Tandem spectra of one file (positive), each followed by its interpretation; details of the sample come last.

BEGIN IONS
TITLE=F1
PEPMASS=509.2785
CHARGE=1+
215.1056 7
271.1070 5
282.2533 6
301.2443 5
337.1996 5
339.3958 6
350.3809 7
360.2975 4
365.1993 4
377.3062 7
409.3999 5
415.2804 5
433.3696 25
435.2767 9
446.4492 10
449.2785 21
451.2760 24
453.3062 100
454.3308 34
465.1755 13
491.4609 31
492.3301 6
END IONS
Best ion formula, uncertain: C29H43NaO4P+. This ion alone may not settle the call. Observed at 428 s.

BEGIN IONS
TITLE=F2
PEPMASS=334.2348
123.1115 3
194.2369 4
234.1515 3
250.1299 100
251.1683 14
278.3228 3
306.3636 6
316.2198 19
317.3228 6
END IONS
Ion formula C18H33NNaO3+; adduct and structure open. This ion alone may not settle the call. Some main peaks are unassigned, so the spectrum may be mixed. Observed at 465 s.

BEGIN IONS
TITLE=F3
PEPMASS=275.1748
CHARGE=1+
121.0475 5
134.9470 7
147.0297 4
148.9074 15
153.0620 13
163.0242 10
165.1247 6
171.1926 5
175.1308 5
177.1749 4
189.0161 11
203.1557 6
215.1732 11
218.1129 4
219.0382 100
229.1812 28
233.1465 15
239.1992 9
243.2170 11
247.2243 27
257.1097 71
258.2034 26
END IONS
Best ion formula, uncertain: C16H23N2O2+. This scan alone may not settle the call. Some main peaks are unassigned, so the spectrum may be mixed. Observed at 433 s.

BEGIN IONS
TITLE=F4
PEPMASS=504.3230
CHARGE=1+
319.1087 8 C17H20O4P+
375.1718 100 C21H28O4P+
431.2341 68 C25H36O4P+
487.2967 19 C29H44O4P+
END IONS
Best ion formula, uncertain: C29H47NO4P+. Confidence 0.59. Observed at 413 s.
Structure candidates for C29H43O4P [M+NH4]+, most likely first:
0.47 CC(C)(C)c1cc2c(c(C(C)(C)C)c1)OP(=O)(O)Oc1c(cc(C(C)(C)C)cc1C(C)(C)C)C2
0.53 other

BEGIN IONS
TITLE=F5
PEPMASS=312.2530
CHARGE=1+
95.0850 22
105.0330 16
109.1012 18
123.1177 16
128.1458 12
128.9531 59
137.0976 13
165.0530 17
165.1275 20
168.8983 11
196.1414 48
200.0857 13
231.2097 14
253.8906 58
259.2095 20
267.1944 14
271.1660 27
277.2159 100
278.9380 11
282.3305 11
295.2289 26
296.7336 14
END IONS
Ion formula C18H34NO3+; adduct and structure open. Observed at 480 s.

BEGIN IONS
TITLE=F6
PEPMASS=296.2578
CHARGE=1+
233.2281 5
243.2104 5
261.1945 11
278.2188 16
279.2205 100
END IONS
Ion formula C18H34NO2+; adduct and structure open. Observed at 417 s.

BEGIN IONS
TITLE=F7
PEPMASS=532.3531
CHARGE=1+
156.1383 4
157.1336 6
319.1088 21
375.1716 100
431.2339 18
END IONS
Formula candidates: C33H46N3O3+ 0.17. Low-mass fragments fit 157.1336 C8H17N2O+. Observed at 460 s.

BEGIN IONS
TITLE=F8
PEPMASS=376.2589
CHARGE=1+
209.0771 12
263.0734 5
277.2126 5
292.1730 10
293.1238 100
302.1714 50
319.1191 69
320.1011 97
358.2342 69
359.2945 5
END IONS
Ion formula C21H34N3O3+; adduct and structure open. This scan alone may not settle the call. Observed at 415 s.

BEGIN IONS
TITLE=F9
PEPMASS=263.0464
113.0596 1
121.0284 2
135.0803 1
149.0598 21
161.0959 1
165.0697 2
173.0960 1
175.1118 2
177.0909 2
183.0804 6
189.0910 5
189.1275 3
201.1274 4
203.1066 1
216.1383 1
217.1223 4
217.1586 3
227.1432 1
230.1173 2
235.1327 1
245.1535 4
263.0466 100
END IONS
Formula candidates: C13H12O4P+ 0.23; C14H12ClO3+ 0.15. Losses from the precursor: HPO3 to 183.0804, H3PO4 to 165.0697. Observed at 410 s.

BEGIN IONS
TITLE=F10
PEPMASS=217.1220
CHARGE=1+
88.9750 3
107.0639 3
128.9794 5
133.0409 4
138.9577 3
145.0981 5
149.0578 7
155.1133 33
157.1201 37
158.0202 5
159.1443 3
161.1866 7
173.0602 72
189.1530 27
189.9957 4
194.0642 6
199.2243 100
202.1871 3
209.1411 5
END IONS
Best ion formula, uncertain: C14H17O2+. This scan alone may not settle the call. Some main peaks are unassigned, so the spectrum may be mixed. Observed at 439 s.

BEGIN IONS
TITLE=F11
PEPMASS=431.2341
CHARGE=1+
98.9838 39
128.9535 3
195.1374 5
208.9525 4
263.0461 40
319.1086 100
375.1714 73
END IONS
Formula candidates: C25H36O4P+ 0.49. Losses from the precursor: C4H8 to 375.1714. Observed at 401 s.

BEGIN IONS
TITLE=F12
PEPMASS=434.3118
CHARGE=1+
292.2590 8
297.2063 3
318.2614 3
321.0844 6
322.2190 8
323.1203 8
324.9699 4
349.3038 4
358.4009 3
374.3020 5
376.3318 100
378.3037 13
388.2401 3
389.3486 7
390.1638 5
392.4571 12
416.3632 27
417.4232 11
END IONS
Best ion formula, uncertain: C23H40N5O3+. This scan alone may not settle the call. Some main peaks are unassigned, so the spectrum may be mixed. Observed at 422 s.

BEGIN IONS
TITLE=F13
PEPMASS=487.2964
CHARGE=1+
319.1090 18 C17H20O4P+
375.1718 100 C21H28O4P+
431.2342 13 C25H36O4P+
END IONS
[M+H]+ of C29H43O4P; best candidate, uncertain: CC(C)(C)c1cc2c(c(C(C)(C)C)c1)OP(=O)(O)Oc1c(cc(C(C)(C)C)cc1C(C)(C)C)C2. Class: Organic phosphoric acids and derivatives. Confidence 0.54. Observed at 415 s.
Structure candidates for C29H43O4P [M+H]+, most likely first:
0.54 CC(C)(C)c1cc2c(c(C(C)(C)C)c1)OP(=O)(O)Oc1c(cc(C(C)(C)C)cc1C(C)(C)C)C2
0.04 CC(C)(C)c1ccc2c(C(C)(C)C)c1Cc1c(C(C)(C)C)ccc(c1C(C)(C)C)OP(=O)(O)O2
0.04 COP1(=O)Oc2c(cc(C(C)(C)C)cc2C(C)(C)C)-c2cc(C(C)(C)C)cc(C(C)(C)C)c2O1
0.04 CC(C)(C)c1cc2c(c(C(C)(C)C)c1)Cc1c(cc(C(C)(C)C)cc1C(C)(C)C)OP(=O)(O)O2
0.34 other

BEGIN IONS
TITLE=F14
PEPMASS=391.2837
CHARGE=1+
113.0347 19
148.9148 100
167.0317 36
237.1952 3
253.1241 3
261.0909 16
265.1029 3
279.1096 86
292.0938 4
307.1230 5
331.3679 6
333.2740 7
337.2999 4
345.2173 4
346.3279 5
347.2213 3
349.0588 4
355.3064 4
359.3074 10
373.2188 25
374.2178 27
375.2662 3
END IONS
Best ion formula, uncertain: C24H39O4+. Some main peaks are unassigned, so the spectrum may be mixed. Observed at 409 s.

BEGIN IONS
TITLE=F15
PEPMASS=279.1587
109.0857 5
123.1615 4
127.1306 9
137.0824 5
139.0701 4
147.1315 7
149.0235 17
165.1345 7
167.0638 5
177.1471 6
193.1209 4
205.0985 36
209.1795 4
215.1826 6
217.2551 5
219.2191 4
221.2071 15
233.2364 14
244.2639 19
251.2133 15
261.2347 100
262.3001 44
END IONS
Ion formula C16H23O4+; adduct and structure open. This scan alone may not settle the call. Some main peaks are unassigned, so the spectrum may be mixed. Observed at 410 s.

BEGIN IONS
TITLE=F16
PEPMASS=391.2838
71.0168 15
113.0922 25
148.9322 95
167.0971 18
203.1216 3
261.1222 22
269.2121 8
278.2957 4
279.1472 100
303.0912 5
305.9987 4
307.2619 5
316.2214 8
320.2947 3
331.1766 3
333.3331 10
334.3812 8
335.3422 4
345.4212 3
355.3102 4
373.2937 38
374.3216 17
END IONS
Best ion formula, uncertain: C24H39O4+. Some main peaks are unassigned, so the spectrum may be mixed. Observed at 477 s.

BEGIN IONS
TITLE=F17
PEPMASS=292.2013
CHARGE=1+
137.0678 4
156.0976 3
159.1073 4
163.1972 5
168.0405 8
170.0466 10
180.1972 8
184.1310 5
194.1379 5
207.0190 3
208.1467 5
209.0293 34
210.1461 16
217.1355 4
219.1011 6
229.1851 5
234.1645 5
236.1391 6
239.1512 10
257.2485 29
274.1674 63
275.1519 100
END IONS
Best ion formula, uncertain: C16H26N3O2+. This scan alone may not settle the call. Some main peaks are unassigned, so the spectrum may be mixed. Observed at 432 s.

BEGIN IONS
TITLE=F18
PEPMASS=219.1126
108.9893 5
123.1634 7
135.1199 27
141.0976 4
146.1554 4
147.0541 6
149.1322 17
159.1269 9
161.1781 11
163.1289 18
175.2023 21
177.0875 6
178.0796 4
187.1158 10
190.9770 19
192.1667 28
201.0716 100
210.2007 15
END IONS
Best ion formula, uncertain: C12H15N2O2+. This scan alone may not settle the call. Some main peaks are unassigned, so the spectrum may be mixed. Observed at 463 s.

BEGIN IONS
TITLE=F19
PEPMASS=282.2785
95.0852 4 C7H11+
97.1009 6 C7H13+
100.0755 3 C5H10NO+
109.1010 3 C8H13+
111.1167 5 C8H15+
114.0912 5 C6H12NO+
121.1010 3 C9H13+
123.1168 3 C9H15+
125.0960 3 C8H13O+
128.1069 5 C7H14NO+
135.1169 5 C10H15+
139.1118 3 C9H15O+
142.1227 4 C8H16NO+
149.1325 5 C11H17+
156.1381 3 C9H18NO+
163.1480 4
170.1539 3 C10H20NO+
184.1695 3 C11H22NO+
212.2009 3 C13H26NO+
247.2420 24 C18H31+
265.2524 25 C18H33O+
282.2791 100 C18H36NO+ (precursor)
END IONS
Tentatively the lipid FA 18:1 amide (C18H35NO, [M+H]+). Confidence 0.61. Observed at 456 s.

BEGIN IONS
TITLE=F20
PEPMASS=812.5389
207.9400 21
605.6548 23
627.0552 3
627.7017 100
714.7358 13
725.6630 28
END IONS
Best ion formula, uncertain: C44H79NO10P+. This scan alone may not settle the call. Some main peaks are unassigned, so the spectrum may be mixed. Observed at 479 s.

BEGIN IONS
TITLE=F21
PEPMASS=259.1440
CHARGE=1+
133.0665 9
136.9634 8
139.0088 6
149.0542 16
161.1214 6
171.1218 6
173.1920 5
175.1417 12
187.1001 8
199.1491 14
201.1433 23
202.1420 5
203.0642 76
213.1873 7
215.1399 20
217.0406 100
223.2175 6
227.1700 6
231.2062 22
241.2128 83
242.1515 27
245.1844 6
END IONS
Ion formula C15H19N2O2+; adduct and structure open. This scan alone may not settle the call. Some main peaks are unassigned, so the spectrum may be mixed. Observed at 470 s.

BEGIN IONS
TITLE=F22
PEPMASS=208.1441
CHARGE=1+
100.0756 1
108.0441 3 C6H6NO+
108.9401 1
122.0697 1
124.0872 2 C6H10N3+
125.0709 28 C6H9N2O+
126.0549 31
134.0724 1
135.1162 1
136.0830 1
149.0605 1
149.0965 1
150.0989 2
151.0751 1
152.0792 2
153.1279 1
157.0089 1
162.0988 2
166.0963 1
190.1230 1
191.1182 5 C11H15N2O+
208.1441 100 C11H18N3O+ (precursor)
END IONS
Best ion formula, uncertain: C11H18N3O+. Confidence 0.77. Observed at 452 s.

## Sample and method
Species: Homo sapiens
Acquired on: LTQ Orbitrap Velos
Method: lipidomics, positive mode
Material: Calu-3 2B4 cells
Treatment: MERS-CoV delta4b mutant infection
Time: 18 hours
Data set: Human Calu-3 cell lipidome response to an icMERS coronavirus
